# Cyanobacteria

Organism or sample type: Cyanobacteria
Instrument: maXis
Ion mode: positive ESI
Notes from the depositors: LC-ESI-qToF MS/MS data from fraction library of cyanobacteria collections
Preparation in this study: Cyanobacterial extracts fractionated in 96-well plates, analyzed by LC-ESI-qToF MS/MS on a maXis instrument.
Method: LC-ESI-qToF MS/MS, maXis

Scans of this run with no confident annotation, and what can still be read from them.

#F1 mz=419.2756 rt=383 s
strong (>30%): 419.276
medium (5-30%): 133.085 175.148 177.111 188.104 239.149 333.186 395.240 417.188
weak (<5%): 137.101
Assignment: Ion formula probably C23H40NaO5+. This ion alone may not settle the call.

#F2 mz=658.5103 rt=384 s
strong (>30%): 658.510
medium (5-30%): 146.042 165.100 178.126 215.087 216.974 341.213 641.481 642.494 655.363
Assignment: Ion formula probably C33H72NO11+. This ion alone may not settle the call.

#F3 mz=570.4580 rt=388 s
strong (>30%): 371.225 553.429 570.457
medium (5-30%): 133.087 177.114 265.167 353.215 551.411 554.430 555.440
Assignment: Ion formula probably C29H64NO9+. This scan alone may not settle the call. Estimated probability 0.70.
Peak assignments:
- m/z 570.457 C29H64NO9+ precursor
- m/z 553.429 C29H61O9+ (NH3 lost)
- m/z 371.225 C16H35O9+
- m/z 133.087 C6H13O3+

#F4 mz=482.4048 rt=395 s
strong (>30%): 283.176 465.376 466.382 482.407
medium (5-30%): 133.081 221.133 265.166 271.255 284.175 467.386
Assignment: Ion C25H56NO7+, likely [M+NH4]+ of C25H52O7; structure open. Class: Organooxygen compounds. This scan alone may not settle the call. Estimated probability 0.79.
Peak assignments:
- m/z 482.407 C25H56NO7+ precursor
- m/z 465.376 C25H53O7+ (NH3 lost)
- m/z 283.176 C12H27O7+
- m/z 265.166 C12H25O6+
Structure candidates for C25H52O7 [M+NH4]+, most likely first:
- CCCCCCCCCCCCCOCCOCCOCCOCCOCCOCCO: 27%
- CC(C)CCCCCCCCCCOCCOCCOCCOCCOCCOCCO: 12%
- something else: 61%

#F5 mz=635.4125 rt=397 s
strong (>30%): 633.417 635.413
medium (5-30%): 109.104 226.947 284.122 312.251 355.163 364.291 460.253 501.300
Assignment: Ion formula probably C31H64KO10+. This ion alone may not settle the call.

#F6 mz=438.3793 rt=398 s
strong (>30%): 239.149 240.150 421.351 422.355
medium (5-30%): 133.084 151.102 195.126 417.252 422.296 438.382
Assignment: Composition C23H52NO6+; not identified further. This scan alone may not settle the call.

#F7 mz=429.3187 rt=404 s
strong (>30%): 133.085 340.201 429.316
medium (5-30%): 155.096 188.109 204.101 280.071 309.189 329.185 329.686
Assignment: Ion formula probably C22H46NaO6+. This ion alone may not settle the call. Some main peaks are unassigned, so the spectrum may be mixed.

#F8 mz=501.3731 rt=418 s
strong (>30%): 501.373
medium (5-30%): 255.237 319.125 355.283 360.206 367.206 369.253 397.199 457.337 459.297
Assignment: Ion formula probably C26H54NaO7+. This ion alone may not settle the call.

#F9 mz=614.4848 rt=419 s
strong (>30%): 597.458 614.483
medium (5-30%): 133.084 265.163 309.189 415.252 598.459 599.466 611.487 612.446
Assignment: Composition C31H68NO10+; not identified further. Class: Organooxygen compounds. This scan alone may not settle the call. Estimated probability 0.95.
Peak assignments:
- m/z 614.483 C31H68NO10+ precursor
- m/z 598.459 C30H64NO10+ (CH4 lost)
- m/z 597.458 C31H65O10+ (NH3 lost)
- m/z 415.252 C18H39O10+
- m/z 309.189 C14H29O7+
- m/z 265.163 C12H25O6+
- m/z 133.084 C6H13O3+

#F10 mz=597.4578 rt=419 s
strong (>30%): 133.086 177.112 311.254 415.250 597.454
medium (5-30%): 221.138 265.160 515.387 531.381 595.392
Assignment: Ion formula probably C31H65O10+.

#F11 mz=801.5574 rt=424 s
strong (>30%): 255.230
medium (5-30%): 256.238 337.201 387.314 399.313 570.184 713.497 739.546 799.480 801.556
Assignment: Ion formula probably C40H81O15+. This ion alone may not settle the call. Estimated probability 0.59.
Peak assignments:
- m/z 801.556 C40H81O15+ precursor
- m/z 713.497 C36H73O13+ (C4H8O2 lost)
- m/z 399.313 C23H43O5+
- m/z 387.314 C22H43O5+
- m/z 337.201 C19H29O5+
- m/z 255.230 C16H31O2+

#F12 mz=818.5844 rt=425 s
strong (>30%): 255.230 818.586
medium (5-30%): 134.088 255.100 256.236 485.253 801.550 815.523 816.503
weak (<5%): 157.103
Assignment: [M+NH4]+ of C40H80O15; probably CCCCCCCCCCCCCC(=O)OCCOCCOCCOCCOCCOCCOCCOCCOCCOCCOCCOCCOCCO or a near isomer. Class: Fatty Acyls. This scan alone may not settle the call. Estimated probability 0.72.
Peak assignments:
- m/z 818.586 C40H84NO15+ precursor
- m/z 801.550 C40H81O15+ (NH3 lost)
- m/z 255.230 C16H31O2+
- m/z 255.100 C16H15O3+
Structure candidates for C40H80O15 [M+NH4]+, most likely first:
- CCCCCCCCCCCCCC(=O)OCCOCCOCCOCCOCCOCCOCCOCCOCCOCCOCCOCCOCCO: 72%
- something else: 28%

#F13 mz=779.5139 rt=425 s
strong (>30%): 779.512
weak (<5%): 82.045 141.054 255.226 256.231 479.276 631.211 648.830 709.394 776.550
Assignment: Ion formula probably C38H76NaO14+. This ion alone may not settle the call.

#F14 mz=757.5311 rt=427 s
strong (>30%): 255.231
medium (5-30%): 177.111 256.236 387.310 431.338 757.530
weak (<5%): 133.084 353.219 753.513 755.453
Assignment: Ion formula probably C38H77O14+. Estimated probability 0.54.
Peak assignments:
- m/z 757.530 C38H77O14+ precursor
- m/z 431.338 C24H47O6+
- m/z 387.310 C22H43O5+
- m/z 255.231 C16H31O2+
- m/z 177.111 C8H17O4+
Structure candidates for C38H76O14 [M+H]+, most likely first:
- CCCCCCCCCCCCCC(=O)OCCOCCOCCOCCOCCOCCOCCOCCOCCOCCOCCOCCO: 13%
- something else: 87%

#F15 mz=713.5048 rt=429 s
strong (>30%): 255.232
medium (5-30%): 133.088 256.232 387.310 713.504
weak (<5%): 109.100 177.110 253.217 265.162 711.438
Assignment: Ion formula probably C36H73O13+. Estimated probability 0.58.
Peak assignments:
- m/z 713.504 C36H73O13+ precursor
- m/z 387.310 C22H43O5+
- m/z 255.232 C16H31O2+
Structure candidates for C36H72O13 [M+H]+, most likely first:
- CCCCCCCCCCCCCC(=O)OCCOCCOCCOCCOCCOCCOCCOCCOCCOCCOCCO: 20%
- something else: 80%

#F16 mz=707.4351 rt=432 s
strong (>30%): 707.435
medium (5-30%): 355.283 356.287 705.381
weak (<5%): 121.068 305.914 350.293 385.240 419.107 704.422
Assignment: Composition C34H68KO12+; not identified further. This ion alone may not settle the call.

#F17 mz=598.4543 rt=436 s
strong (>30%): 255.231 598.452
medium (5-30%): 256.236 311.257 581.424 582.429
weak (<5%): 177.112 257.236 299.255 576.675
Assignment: Tentatively CCCCCCCCCCCCCC(=O)OCCOCCOCCOCCOCCOCCOCCOCCO or a related isomer (C30H60O10, [M+NH4]+). Class: Fatty Acyls. Estimated probability 0.69.
Peak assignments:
- m/z 598.452 C30H64NO10+ precursor
- m/z 581.424 C30H61O10+ (NH3 lost)
- m/z 311.257 C19H35O3+
- m/z 255.231 C16H31O2+
Structure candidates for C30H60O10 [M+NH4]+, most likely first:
- CCCCCCCCCCCCCC(=O)OCCOCCOCCOCCOCCOCCOCCOCCO: 69%
- something else: 31%

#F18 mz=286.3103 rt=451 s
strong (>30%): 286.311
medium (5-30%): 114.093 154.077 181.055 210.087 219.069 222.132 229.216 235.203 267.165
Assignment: Ion formula probably C18H40NO+. This scan alone may not settle the call.

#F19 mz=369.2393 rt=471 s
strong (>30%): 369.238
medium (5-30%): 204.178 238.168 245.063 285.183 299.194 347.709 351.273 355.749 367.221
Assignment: Ion formula probably C22H34NaO3+. This scan alone may not settle the call.

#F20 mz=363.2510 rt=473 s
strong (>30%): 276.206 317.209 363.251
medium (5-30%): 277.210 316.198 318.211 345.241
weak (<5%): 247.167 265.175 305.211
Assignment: Ion C20H36NaO4+, likely [M+Na]+ of C20H36O4; structure open. This scan alone may not settle the call. Estimated probability 0.83.
Peak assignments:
- m/z 363.251 C20H36NaO4+ precursor
- m/z 345.241 C20H34NaO3+ (H2O lost)
- m/z 317.209 C18H30NaO3+ (C2H6O lost)
- m/z 265.175 C14H26NaO3+ (C6H10O lost)
- m/z 247.167 C14H24NaO2+

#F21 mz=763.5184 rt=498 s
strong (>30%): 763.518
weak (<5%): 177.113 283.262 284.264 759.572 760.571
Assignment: Composition C38H76NaO13+; not identified further. This ion alone may not settle the call.

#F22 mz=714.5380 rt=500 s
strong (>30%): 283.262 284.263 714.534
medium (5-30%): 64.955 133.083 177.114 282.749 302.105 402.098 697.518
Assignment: Tentatively CCCCCCCCCCCCCCCC(=O)OCCOCCOCCOCCOCCOCCOCCOCCOCCOCCO or a related isomer (C36H72O12, [M+NH4]+). This scan alone may not settle the call. Estimated probability 0.69.
Peak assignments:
- m/z 714.534 C36H76NO12+ precursor
- m/z 697.518 C36H73O12+ (NH3 lost)
- m/z 283.262 C18H35O2+
Structure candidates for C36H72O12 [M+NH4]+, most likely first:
- CCCCCCCCCCCCCCCC(=O)OCCOCCOCCOCCOCCOCCOCCOCCOCCOCCO: 69%
- something else: 31%

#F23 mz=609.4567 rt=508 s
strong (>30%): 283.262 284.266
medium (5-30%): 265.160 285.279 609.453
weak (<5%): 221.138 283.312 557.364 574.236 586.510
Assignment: Ion formula probably C32H65O10+. Estimated probability 0.57.
Peak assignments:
- m/z 609.453 C32H65O10+ precursor
- m/z 285.279 C18H37O2+
- m/z 283.262 C18H35O2+
- m/z 265.160 C19H21O+
- m/z 221.138 C10H21O5+
Structure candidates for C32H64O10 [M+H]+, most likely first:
- CCCCCCCCCCCCCCCC(=O)OCCOCCOCCOCCOCCOCCOCCOCCO: 19%
- something else: 81%

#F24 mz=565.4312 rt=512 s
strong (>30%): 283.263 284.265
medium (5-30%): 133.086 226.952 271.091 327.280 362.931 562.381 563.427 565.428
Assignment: Ion formula probably C30H61O9+. Estimated probability 0.80.
Peak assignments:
- m/z 565.428 C30H61O9+ precursor
- m/z 283.263 C18H35O2+
- m/z 133.086 C6H13O3+

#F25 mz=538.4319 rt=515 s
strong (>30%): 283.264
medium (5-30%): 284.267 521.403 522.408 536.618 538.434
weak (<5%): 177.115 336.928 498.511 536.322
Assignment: Tentatively CCCCCCCCCCCCCCCC(=O)OCCOCCOCCOCCOCCOCCO or a related isomer (C28H56O8, [M+NH4]+). Class: Fatty Acyls. Estimated probability 0.66.
Peak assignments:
- m/z 538.434 C28H60NO8+ precursor
- m/z 521.403 C28H57O8+ (NH3 lost)
- m/z 283.264 C18H35O2+
Structure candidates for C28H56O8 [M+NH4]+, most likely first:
- CCCCCCCCCCCCCCCC(=O)OCCOCCOCCOCCOCCOCCO: 66%
- something else: 34%

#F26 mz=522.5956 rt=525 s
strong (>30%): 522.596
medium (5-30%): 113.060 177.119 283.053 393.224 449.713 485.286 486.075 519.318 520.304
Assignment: Ion formula probably C36H76N+. This scan alone may not settle the call.

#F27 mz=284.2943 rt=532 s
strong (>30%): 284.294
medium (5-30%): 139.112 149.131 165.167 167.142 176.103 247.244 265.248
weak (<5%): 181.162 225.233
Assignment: Ion formula probably C18H38NO+.

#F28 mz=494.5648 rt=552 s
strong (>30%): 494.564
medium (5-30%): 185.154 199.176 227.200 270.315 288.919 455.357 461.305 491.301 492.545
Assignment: Ion formula probably C34H72N+.

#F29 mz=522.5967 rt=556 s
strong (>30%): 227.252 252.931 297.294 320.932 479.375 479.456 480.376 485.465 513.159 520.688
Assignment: Ion formula probably C36H76N+.

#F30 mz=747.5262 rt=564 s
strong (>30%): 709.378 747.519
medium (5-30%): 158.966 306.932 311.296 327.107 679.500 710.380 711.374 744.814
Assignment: Ion formula probably C38H76NaO12+. This ion alone may not settle the call. Some main peaks are unassigned, so the spectrum may be mixed.

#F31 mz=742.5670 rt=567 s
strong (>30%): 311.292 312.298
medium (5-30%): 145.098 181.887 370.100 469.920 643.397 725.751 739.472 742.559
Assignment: Ion formula probably C38H80NO12+. This scan alone may not settle the call. Some main peaks are unassigned, so the spectrum may be mixed.

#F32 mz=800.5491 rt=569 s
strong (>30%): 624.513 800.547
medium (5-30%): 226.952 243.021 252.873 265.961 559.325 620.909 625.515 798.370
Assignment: Ion formula probably C43H78NO12+. This ion alone may not settle the call.

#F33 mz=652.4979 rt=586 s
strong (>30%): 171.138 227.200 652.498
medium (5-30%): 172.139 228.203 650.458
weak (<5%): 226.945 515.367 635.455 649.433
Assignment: Tentatively CCCCCCCCCCCC(=O)OCCOCCOCCOCCOCCOCCOCCOC(=O)CCCCCCC or a related isomer (C34H66O10, [M+NH4]+). This scan alone may not settle the call. Estimated probability 0.53.
Peak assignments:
- m/z 652.498 C34H70NO10+ precursor
- m/z 227.200 C14H27O2+
- m/z 171.138 C10H19O2+
Structure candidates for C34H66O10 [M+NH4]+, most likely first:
- CCCCCCCCCCCC(=O)OCCOCCOCCOCCOCCOCCOCCOC(=O)CCCCCCC: 53%
- something else: 47%

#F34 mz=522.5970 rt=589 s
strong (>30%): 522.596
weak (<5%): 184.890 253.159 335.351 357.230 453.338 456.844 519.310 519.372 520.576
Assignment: Ion formula probably C36H76N+.
